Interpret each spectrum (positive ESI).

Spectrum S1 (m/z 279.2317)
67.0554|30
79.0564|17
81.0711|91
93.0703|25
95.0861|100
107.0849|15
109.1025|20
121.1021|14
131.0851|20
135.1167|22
Tentative composition C18H31O2+. This scan alone may not settle the call. Estimated probability 0.77. Retention 390 s.
Peak formulas, by exact mass: m/z 93.0703 C7H9+ | m/z 95.0861 C7H11+ | m/z 107.0849 C8H11+ | m/z 121.1021 C9H13+ | m/z 131.0851 C10H11+ | m/z 135.1167 C10H15+

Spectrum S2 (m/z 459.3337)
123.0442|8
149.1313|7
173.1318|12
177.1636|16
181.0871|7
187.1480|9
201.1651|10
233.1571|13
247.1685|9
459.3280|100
Unknown. Retention 396 s.

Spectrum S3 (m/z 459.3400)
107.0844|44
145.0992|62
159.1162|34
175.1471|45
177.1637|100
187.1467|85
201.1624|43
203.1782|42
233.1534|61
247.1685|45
Not annotated. Retention 398 s.

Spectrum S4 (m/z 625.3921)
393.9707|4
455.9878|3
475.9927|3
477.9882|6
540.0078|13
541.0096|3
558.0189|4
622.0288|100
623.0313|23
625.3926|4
Tentative composition C34H57O10+. The call may need more than this one scan. Much of the strong signal is not assigned to this ion. Retention 400 s.

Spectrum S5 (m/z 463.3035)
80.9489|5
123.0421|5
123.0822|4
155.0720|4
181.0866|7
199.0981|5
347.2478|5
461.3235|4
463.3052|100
Tentative composition C25H44NaO6+. Retention 426 s.

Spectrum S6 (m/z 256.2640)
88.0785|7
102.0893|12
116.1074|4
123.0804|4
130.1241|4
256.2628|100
Ion C16H34NO+, likely [M+H]+ of C16H33NO; structure open. Retention 463 s.

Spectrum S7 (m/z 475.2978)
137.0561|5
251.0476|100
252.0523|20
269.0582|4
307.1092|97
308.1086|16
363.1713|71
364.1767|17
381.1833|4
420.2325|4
Ion C28H44O4P+, likely [M+H]+ of C28H43O4P; structure open. Likely class: Organic phosphoric acids and derivatives. Estimated probability 0.89. Retention 484 s.
Peak formulas, by exact mass: m/z 251.0476 C12H12O4P+ | m/z 307.1092 C16H20O4P+ | m/z 363.1713 C20H28O4P+
Ranked candidates for C28H43O4P [M+H]+: bis(2,4-ditert-butylphenyl) hydrogen phosphate, CC(C)(C)c1ccc(OP(=O)(O)Oc2ccc(C(C)(C)C)cc2C(C)(C)C)c(C(C)(C)C)c1, p=0.30 | bis(2,6-ditert-butylphenyl) hydrogen phosphate, CC(C)(C)c1cccc(C(C)(C)C)c1OP(=O)(O)Oc1c(C(C)(C)C)cccc1C(C)(C)C, p=0.07 | CC(C)(C)CC(C)(C)c1ccc(OP(=O)(O)Oc2ccc(C(C)(C)CC(C)(C)C)cc2)cc1, p=0.04 | bis(3,5-ditert-butylphenyl) hydrogen phosphate, CC(C)(C)c1cc(OP(=O)(O)Oc2cc(C(C)(C)C)cc(C(C)(C)C)c2)cc(C(C)(C)C)c1, p=0.03 | something else, p=0.56

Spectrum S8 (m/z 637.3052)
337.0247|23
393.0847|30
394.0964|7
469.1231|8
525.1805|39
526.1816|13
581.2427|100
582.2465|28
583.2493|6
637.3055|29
Tentative composition C33H51O8P2+. Estimated probability 0.58. Retention 490 s.
Peak formulas, by exact mass: m/z 337.0247 C11H15O8P2+ | m/z 525.1805 C25H35O8P2+ | m/z 581.2427 C29H43O8P2+ | m/z 637.3055 C33H51O8P2+ precursor
Ranked candidates for C33H50O8P2 [M+H]+: CC(C)(C)c1ccc(OP2(=O)OCC3(CO2)COP(=O)(Oc2ccc(C(C)(C)C)cc2C(C)(C)C)OC3)c(C(C)(C)C)c1, p=0.47 | something else, p=0.53

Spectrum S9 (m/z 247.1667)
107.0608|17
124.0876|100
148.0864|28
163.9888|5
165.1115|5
Tentative composition C12H19N6+. Estimated probability 0.74. Retention 508 s.
Peak formulas, by exact mass: m/z 107.0608 C6H7N2+ | m/z 124.0876 C6H10N3+ | m/z 148.0864 C8H10N3+

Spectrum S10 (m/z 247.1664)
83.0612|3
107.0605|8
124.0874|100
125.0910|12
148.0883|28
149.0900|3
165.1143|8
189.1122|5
Tentative composition C12H19N6+. Estimated probability 0.74. Retention 538 s.
Peak formulas, by exact mass: m/z 107.0605 C6H7N2+ | m/z 124.0874 C6H10N3+ | m/z 165.1143 C8H13N4+

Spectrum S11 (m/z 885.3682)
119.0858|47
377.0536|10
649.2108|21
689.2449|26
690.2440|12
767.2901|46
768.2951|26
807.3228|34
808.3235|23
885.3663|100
Tentatively CC(C)(c1ccccc1)c1ccc(OP2(=O)OCC3(CO2)COP(=O)(Oc2ccc(C(C)(C)c4ccccc4)cc2C(C)(C)c2ccccc2)OC3)c(C(C)(C)c2ccccc2)c1 (C53H58O8P2, [M+H]+). Estimated probability 0.55. Retention 540 s.
Peak formulas, by exact mass: m/z 119.0858 C9H11+ | m/z 649.2108 C35H39O8P2+ | m/z 690.2440 C45H40O3P2+• | m/z 767.2901 C44H49O8P2+ | m/z 768.2951 C51H46O3P2+• | m/z 807.3228 C47H53O8P2+ | m/z 885.3663 C53H59O8P2+ precursor
Ranked candidates for C53H58O8P2 [M+H]+: CC(C)(c1ccccc1)c1ccc(OP2(=O)OCC3(CO2)COP(=O)(Oc2ccc(C(C)(C)c4ccccc4)cc2C(C)(C)c2ccccc2)OC3)c(C(C)(C)c2ccccc2)c1, p=0.55 | something else, p=0.45

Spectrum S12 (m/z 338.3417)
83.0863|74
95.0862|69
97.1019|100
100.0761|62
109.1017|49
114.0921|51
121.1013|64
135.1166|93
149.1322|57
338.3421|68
Ion C22H44NO+, likely [M+H]+ of C22H43NO; structure open. Likely class: Fatty Acyls. Estimated probability 0.97. Retention 545 s.
Peak formulas, by exact mass: m/z 83.0863 C6H11+ | m/z 95.0862 C7H11+ | m/z 97.1019 C7H13+ | m/z 100.0761 C5H10NO+ | m/z 109.1017 C8H13+ | m/z 114.0921 C6H12NO+ | m/z 121.1013 C9H13+ | m/z 135.1166 C10H15+ | m/z 149.1322 C11H17+ | m/z 338.3421 C22H44NO+ precursor

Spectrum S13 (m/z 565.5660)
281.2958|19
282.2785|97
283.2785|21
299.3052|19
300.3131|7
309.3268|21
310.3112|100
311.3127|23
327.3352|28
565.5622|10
Likely N-[2-(hexadecanoylamino)ethyl]octadecanamide, CCCCCCCCCCCCCCCCCC(=O)NCCNC(=O)CCCCCCCCCCCCCCC or a close isomer (C36H72N2O2, [M+H]+). Estimated probability 0.72. Retention 551 s.
Peak formulas, by exact mass: m/z 281.2958 C18H37N2+ | m/z 282.2785 C18H36NO+ | m/z 299.3052 C18H39N2O+ | m/z 309.3268 C20H41N2+ | m/z 310.3112 C20H40NO+ | m/z 565.5622 C36H73N2O2+ precursor
Ranked candidates for C36H72N2O2 [M+H]+: N-[2-(hexadecanoylamino)ethyl]octadecanamide, CCCCCCCCCCCCCCCCCC(=O)NCCNC(=O)CCCCCCCCCCCCCCC, p=0.72 | something else, p=0.28

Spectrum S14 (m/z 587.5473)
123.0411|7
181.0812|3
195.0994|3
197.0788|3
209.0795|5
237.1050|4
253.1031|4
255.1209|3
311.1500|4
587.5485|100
The ion is C36H72N2NaO2+. This ion alone may not settle the call. Retention 555 s.

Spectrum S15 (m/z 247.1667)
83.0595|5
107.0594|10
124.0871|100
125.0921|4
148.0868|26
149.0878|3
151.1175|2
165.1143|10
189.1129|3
Tentative composition C12H19N6+. Estimated probability 0.74. Retention 571 s.
Peak formulas, by exact mass: m/z 83.0595 C4H7N2+ | m/z 124.0871 C6H10N3+ | m/z 148.0868 C8H10N3+ | m/z 165.1143 C8H13N4+

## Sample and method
Organism: Rhinoceros unicornis
Acquired on: maXis
Preparation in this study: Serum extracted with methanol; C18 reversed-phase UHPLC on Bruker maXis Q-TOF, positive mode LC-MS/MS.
Extract: methanol
Material: serum
Treatment: undigested
Project: SD Zoo - Rhino serum - 2020
